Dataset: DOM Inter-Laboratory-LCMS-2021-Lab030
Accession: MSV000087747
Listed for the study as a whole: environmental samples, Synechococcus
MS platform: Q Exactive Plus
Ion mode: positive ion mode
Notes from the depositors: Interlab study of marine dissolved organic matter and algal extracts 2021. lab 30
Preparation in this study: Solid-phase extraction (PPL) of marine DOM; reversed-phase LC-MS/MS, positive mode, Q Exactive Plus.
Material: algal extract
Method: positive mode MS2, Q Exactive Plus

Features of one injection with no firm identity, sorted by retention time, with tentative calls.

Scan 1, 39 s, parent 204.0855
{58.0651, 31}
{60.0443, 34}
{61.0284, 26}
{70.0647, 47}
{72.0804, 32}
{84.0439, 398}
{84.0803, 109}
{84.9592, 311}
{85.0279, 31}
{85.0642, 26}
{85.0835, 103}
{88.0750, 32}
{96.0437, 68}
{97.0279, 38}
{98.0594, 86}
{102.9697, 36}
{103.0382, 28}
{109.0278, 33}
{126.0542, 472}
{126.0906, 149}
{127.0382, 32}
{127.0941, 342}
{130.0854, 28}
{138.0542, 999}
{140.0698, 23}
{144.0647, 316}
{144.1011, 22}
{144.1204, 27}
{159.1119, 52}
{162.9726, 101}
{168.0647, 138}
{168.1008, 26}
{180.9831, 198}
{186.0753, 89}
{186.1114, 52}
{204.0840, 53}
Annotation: Likely N-acetylglucosamine, CC(=O)NC1C(O)OC(CO)C(O)C1O or a close isomer (C8H15NO6, [M+H-H2O]+). Class: Organooxygen compounds. (p = 0.72).
Possible structures for C8H15NO6 [M+H-H2O]+ (probability): N-acetylglucosamine, CC(=O)NC1C(O)OC(CO)C(O)C1O, p=0.41; N-Acetyl-D-Mannosamine, CC(=O)NC(C=O)C(O)C(O)C(O)CO, p=0.05; CC(=O)NC1C(O)C(O)OC(CO)C1O, p=0.04; not listed, p=0.50
Annotated peaks: m/z 70.0647 C4H8N+; m/z 84.0439 C4H6NO+; m/z 84.0803 C5H10N+; m/z 96.0437 C5H6NO+; m/z 98.0594 C5H8NO+; m/z 126.0542 C6H8NO2+ (C2H6O3 lost); m/z 126.0906 C7H12NO+ (CH2O4 lost); m/z 138.0542 C7H8NO2+ (CH6O3 lost); m/z 144.0647 C6H10NO3+ (C2H4O2 lost); m/z 168.0647 C8H10NO3+ (2 H2O lost); m/z 186.0753 C8H12NO4+ (H2O lost); m/z 204.0840 precursor

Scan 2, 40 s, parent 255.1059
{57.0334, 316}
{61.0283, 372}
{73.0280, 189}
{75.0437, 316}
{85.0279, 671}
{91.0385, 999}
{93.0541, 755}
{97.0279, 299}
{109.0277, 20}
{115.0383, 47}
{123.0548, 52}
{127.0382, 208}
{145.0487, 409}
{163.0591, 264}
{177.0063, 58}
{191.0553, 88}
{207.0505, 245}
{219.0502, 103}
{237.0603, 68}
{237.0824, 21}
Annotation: [M+H]+ of C9H18O8; a weak lead is OCC(O)COC1OC(CO)C(O)C(O)C1O or something close to it. (p = 0.50).
Possible structures for C9H18O8 [M+H]+ (probability): OCC(O)COC1OC(CO)C(O)C(O)C1O, p=0.50; 2-(alpha-galactosyl)glycerol, OCC(CO)OC1OC(CO)C(O)C(O)C1O, p=0.23; OCC(O)COC1(O)COC(C(O)CO)C1O, p=0.03; not listed, p=0.24
Annotated peaks: m/z 57.0334 C3H5O+; m/z 61.0283 C2H5O2+; m/z 73.0280 C3H5O2+; m/z 75.0437 C3H7O2+; m/z 85.0279 C4H5O2+; m/z 91.0385 C3H7O3+; m/z 93.0541 C3H9O3+; m/z 97.0279 C5H5O2+; m/z 115.0383 C5H7O3+; m/z 127.0382 C6H7O3+; m/z 145.0487 C6H9O4+; m/z 163.0591 C6H11O5+ (C3H8O3 lost)

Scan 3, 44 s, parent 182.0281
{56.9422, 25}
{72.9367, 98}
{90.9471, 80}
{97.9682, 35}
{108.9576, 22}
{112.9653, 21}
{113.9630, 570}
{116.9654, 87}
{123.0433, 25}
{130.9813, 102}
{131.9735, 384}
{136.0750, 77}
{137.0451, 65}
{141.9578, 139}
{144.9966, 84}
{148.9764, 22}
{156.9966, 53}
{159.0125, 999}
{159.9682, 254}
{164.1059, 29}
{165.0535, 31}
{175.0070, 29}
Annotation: Unassigned.

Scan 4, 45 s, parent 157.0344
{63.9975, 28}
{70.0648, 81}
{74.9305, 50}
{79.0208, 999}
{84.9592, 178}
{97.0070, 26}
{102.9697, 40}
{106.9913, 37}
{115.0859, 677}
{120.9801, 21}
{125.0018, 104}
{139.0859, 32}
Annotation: Ion formula probably C4H13O2S2+. This spectrum alone may not be enough to confirm it. (p = 0.82).
Annotated peaks: m/z 79.0208 C2H7OS+ (C2H6OS lost)

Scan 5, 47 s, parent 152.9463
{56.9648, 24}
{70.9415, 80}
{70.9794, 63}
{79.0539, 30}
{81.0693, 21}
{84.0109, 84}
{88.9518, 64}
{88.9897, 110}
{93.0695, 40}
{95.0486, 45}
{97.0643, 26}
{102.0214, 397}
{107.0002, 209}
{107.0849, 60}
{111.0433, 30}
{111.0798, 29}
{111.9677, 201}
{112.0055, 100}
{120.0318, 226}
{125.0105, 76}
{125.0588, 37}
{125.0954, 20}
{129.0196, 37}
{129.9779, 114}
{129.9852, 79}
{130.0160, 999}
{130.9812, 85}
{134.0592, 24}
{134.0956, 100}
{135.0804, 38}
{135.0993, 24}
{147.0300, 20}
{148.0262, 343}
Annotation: Unknown.

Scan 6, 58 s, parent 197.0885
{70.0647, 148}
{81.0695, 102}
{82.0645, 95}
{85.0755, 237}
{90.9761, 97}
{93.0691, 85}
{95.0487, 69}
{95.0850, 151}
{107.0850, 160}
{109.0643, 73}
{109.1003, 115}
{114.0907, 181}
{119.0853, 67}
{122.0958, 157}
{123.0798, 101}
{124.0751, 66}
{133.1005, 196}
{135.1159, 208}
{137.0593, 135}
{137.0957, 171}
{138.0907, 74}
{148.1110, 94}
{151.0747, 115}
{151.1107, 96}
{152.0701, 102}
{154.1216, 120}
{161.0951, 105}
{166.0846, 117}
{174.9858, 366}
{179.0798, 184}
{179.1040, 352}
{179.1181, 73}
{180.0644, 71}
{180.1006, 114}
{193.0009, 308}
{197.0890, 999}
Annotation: Low-mass fragments fit 137.0957 C9H13O+, 119.0853 C9H11+, 114.0907 C6H12NO+, 85.0755 C4H9N2+, 82.0645 C5H8N+, 70.0647 C4H8N+.

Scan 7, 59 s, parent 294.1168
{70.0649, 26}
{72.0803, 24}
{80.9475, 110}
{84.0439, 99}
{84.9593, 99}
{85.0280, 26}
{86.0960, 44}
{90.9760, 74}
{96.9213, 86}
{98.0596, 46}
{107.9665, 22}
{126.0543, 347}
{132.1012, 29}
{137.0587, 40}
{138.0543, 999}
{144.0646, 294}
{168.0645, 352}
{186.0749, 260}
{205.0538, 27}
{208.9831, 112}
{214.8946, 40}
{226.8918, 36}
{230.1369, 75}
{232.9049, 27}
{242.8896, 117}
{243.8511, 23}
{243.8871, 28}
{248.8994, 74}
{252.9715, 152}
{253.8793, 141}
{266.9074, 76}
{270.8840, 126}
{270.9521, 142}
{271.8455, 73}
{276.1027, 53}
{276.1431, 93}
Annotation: [M+H]+ of C11H19NO8; a weak lead is N-Acetylmuramic Acid, CC(=O)NC1C(O)OC(CO)C(O)C1OC(C)C(=O)O or something close to it. (p = 0.62).
Possible structures for C11H19NO8 [M+H]+ (probability): N-Acetylmuramic Acid, CC(=O)NC1C(O)OC(CO)C(O)C1OC(C)C(=O)O, p=0.18; not listed, p=0.82
Annotated peaks: m/z 84.0439 C4H6NO+; m/z 86.0960 C5H12N+; m/z 98.0596 C5H8NO+; m/z 126.0543 C6H8NO2+; m/z 138.0543 C7H8NO2+; m/z 144.0646 C6H10NO3+; m/z 168.0645 C8H10NO3+; m/z 186.0749 C8H12NO4+

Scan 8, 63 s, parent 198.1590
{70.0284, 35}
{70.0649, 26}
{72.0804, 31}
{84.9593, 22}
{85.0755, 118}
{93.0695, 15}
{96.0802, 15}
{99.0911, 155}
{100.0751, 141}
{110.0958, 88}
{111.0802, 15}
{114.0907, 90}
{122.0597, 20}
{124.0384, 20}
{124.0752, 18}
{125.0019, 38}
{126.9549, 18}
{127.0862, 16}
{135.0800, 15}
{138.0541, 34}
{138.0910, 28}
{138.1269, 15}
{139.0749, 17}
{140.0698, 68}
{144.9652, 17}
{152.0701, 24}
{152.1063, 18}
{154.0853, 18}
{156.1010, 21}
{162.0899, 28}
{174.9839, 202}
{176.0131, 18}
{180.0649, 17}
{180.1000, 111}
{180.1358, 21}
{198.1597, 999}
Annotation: The ion is C10H20N3O+. Another ion of the same compound would help confirm this. (p = 0.94).
Annotated peaks: m/z 70.0284 C3H4NO+; m/z 70.0649 C4H8N+; m/z 72.0804 C4H10N+; m/z 85.0755 C4H9N2+; m/z 93.0695 C7H9+; m/z 96.0802 C6H10N+; m/z 99.0911 C5H11N2+ (C5H9NO lost); m/z 100.0751 C5H10NO+ (C5H10N2 lost); m/z 110.0958 C7H12N+ (C3H8N2O lost); m/z 111.0802 C7H11O+ (C3H9N3 lost); m/z 114.0907 C6H12NO+ (C4H8N2 lost); m/z 124.0752 C7H10NO+ (C3H10N2 lost); m/z 127.0862 C6H11N2O+ (C4H9N lost); m/z 138.0910 C8H12NO+ (C2H8N2 lost); m/z 138.1269 C9H16N+ (CH4N2O lost); m/z 152.1063 C9H14NO+ (CH6N2 lost); m/z 198.1597 precursor

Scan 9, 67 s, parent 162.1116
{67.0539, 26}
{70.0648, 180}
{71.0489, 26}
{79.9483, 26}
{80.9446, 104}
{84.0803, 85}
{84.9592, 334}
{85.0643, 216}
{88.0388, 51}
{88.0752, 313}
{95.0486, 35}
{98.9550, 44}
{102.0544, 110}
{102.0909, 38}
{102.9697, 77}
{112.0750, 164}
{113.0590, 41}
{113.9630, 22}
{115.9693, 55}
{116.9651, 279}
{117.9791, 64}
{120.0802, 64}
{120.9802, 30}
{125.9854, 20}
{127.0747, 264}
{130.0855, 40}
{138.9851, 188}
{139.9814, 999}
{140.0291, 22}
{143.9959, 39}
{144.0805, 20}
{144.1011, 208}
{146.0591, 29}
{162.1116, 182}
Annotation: Ion formula probably C7H16NO3+.

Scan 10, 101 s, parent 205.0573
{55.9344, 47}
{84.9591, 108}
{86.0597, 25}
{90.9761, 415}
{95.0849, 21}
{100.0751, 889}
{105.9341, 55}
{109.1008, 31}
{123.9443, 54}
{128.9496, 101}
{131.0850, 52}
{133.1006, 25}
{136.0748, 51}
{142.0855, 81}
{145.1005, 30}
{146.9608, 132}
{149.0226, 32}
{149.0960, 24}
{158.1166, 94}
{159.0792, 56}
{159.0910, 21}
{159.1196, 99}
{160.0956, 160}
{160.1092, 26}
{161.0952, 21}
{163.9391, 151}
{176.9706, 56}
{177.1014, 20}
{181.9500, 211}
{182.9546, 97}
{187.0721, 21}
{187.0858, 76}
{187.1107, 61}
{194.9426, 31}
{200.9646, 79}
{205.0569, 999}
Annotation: Low-mass fragments fit 136.0748 C8H10NO+.

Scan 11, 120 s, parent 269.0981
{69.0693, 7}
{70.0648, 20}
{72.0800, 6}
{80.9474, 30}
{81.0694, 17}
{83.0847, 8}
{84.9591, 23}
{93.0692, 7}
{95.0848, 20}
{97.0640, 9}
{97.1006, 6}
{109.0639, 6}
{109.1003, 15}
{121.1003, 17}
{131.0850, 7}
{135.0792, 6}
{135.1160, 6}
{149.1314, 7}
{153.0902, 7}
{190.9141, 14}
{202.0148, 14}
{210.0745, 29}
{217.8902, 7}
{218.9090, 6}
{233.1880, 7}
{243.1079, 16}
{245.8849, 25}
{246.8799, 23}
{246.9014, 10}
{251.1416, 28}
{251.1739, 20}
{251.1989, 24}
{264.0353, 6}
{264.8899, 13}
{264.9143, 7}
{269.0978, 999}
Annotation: Low-mass fragments fit 153.0902 C9H13O2+, 131.0850 C10H11+, 109.1003 C8H13+, 109.0639 C7H9O+, 97.1006 C7H13+, 97.0640 C6H9O+, 95.0848 C7H11+, 93.0692 C7H9+, 83.0847 C6H11+, 81.0694 C6H9+, 69.0693 C5H9+.

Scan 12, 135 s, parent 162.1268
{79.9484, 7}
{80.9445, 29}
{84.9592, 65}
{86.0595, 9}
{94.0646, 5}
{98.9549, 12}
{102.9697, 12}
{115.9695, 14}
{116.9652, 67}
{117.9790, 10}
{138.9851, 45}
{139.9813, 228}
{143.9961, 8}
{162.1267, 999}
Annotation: Reads as inorganic or metal-containing ion. (p = 0.80)

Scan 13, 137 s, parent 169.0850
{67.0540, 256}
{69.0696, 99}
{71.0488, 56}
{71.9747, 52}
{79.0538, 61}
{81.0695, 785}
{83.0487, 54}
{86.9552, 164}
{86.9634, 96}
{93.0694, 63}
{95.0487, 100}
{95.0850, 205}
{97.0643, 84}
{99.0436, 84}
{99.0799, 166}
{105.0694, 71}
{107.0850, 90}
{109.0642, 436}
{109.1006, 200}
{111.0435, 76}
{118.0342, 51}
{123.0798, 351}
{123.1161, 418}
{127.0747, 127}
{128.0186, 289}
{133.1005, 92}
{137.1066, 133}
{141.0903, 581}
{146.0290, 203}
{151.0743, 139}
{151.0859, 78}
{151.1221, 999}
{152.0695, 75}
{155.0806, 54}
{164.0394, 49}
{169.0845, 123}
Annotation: C9H13O3+; most likely C9H12O3 as [M+H]+. No structure assigned. (p = 0.83).
Annotated peaks: m/z 67.0540 C5H7+; m/z 69.0696 C5H9+; m/z 71.0488 C4H7O+ (C5H6O2 lost); m/z 79.0538 C6H7+ (C3H6O3 lost); m/z 81.0695 C6H9+ (C3H4O3 lost); m/z 83.0487 C5H7O+ (C4H6O2 lost); m/z 93.0694 C7H9+ (C2H4O3 lost); m/z 95.0487 C6H7O+ (C3H6O2 lost); m/z 95.0850 C7H11+ (C2H2O3 lost); m/z 97.0643 C6H9O+ (C3H4O2 lost); m/z 99.0436 C5H7O2+ (C4H6O lost); m/z 99.0799 C6H11O+ (C3H2O2 lost); m/z 105.0694 C8H9+ (CH2O2 + H2O lost); m/z 107.0850 C8H11+ (CH2O3 lost); m/z 109.0642 C7H9O+ (C2H4O2 lost); m/z 111.0435 C6H7O2+ (C3H6O lost); m/z 123.0798 C8H11O+ (CH2O2 lost); m/z 127.0747 C7H11O2+ (C2H2O lost); m/z 141.0903 C8H13O2+ (CO lost); m/z 151.0743 C9H11O2+ (H2O lost); m/z 169.0845 precursor

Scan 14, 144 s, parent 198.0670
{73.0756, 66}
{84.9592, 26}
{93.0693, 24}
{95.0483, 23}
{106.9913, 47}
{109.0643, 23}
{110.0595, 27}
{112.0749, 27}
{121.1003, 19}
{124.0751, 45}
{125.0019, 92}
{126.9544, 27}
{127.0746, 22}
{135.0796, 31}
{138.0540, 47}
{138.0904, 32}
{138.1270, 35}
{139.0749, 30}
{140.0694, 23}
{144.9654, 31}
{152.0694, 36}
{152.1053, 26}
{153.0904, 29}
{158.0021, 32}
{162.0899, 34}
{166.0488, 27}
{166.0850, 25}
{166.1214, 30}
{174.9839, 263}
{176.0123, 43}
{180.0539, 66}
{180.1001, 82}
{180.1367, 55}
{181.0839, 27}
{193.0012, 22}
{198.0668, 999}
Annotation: Neutral losses: HCl to 162.0899. Low-mass fragments fit 162.0899 C10H12NO+, 138.0904 C8H12NO+, 135.0796 C9H11O+, 124.0751 C7H10NO+, 121.1003 C9H13+, 112.0749 C6H10NO+, 110.0595 C6H8NO+, 109.0643 C7H9O+, 95.0483 C6H7O+, 93.0693 C7H9+.

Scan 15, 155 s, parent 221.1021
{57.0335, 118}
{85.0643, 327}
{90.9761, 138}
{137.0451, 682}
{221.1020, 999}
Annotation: C10H13N4O2+; most likely C10H12N4O2 as [M+H]+. No structure assigned. Class: Imidazopyrimidines. (p = 0.81).
Possible structures for C10H12N4O2 [M+H]+ (probability): CCC(=O)CCn1cnc2c(=O)[nH]cnc21 (in silico), p=0.14; not listed, p=0.86
Annotated peaks: m/z 57.0335 C3H5O+; m/z 85.0643 C5H9O+; m/z 137.0451 C5H5N4O+ (C5H8O lost); m/z 221.1020 precursor

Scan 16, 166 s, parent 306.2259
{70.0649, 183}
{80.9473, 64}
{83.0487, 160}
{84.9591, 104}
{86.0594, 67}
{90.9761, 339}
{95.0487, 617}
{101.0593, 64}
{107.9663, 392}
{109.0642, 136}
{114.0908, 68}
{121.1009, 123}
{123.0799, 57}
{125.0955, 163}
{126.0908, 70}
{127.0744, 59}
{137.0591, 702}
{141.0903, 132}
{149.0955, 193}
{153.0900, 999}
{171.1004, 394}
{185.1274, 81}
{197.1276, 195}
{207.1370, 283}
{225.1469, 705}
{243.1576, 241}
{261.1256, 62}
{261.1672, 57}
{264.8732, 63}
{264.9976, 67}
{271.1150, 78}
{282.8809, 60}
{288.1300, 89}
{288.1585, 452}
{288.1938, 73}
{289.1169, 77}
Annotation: Ion formula probably C15H32NO5+. This spectrum alone may not be enough to confirm it. (p = 0.59).
Annotated peaks: m/z 83.0487 C5H7O+; m/z 95.0487 C6H7O+; m/z 101.0593 C5H9O2+; m/z 109.0642 C7H9O+; m/z 121.1009 C9H13+; m/z 123.0799 C8H11O+; m/z 125.0955 C8H13O+; m/z 127.0744 C7H11O2+; m/z 137.0591 C8H9O2+; m/z 141.0903 C8H13O2+; m/z 149.0955 C10H13O+; m/z 153.0900 C9H13O2+; m/z 207.1370 C13H19O2+ (C2H13NO3 lost); m/z 225.1469 C13H21O3+ (C2H11NO2 lost); m/z 243.1576 C13H23O4+ (C2H9NO lost); m/z 261.1672 C13H25O5+ (C2H7N lost)
